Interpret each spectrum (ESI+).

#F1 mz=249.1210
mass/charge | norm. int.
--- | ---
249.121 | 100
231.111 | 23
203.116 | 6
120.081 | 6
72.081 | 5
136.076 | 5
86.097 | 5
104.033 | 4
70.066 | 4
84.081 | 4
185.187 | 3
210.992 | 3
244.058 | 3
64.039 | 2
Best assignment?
Neutral losses: H2O to 231.111, CH2O2 to 203.116. Tentative composition C11H18N2NaO3+. Observed at 1.1 min.
Possible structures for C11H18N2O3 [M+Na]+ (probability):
  9% CC1=NN(CCC(C)C)C(=O)C1CC(=O)O
  8% Mutaaspergillic acid, CC(C)Cc1ncc(C(C)(C)O)n(O)c1=O
  6% Penicillatide A, CC(C)CC(NC=O)C(=O)N1CCCC1=O
  77% other

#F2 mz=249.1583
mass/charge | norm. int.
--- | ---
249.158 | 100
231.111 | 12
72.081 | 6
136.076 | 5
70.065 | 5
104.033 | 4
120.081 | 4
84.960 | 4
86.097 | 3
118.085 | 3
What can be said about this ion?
Tentative composition C12H22N2NaO2+. Another ion of the same compound would help confirm this. Observed at 1.2 min.

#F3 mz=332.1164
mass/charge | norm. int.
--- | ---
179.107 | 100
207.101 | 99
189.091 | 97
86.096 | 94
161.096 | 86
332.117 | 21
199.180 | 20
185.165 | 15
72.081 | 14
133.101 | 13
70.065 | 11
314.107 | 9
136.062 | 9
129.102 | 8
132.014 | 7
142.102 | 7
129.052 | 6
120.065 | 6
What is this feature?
Tentative composition C14H22NO6S+. Observed at 1.3 min.

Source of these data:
Source given for the study: environmental samples
MS platform: Q Exactive
Sample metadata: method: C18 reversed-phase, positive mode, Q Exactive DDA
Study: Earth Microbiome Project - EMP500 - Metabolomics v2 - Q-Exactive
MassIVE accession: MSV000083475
